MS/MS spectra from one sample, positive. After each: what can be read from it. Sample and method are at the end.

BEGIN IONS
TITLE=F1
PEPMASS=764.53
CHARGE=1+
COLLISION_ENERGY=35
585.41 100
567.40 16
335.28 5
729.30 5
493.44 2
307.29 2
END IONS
Tentative composition C43H74NO10+. Another ion of the same compound would help confirm this. Estimated probability 0.66. Retention 49.3 min.

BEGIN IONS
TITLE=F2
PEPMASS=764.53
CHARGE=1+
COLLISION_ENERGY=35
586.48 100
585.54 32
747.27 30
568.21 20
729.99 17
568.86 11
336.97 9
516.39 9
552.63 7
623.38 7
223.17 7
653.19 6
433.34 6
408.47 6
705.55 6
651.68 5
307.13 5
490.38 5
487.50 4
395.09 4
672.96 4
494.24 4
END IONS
Tentative composition C43H74NO10+. Another ion of the same compound would help confirm this. Retention 49.3 min.

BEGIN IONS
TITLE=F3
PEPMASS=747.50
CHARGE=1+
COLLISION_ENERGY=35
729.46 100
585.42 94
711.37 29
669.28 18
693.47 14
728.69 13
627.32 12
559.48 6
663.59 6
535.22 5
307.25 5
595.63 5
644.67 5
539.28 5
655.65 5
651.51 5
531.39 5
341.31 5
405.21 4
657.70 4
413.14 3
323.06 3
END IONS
Tentative composition C43H71O10+. Retention 49.4 min.

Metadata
Listed for the study as a whole: Physcomitrium patens, blank sample
MS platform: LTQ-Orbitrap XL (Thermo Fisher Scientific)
Sample metadata: tissue: gametophore; strain: Gransden; treatment: 18O treatment
Dataset: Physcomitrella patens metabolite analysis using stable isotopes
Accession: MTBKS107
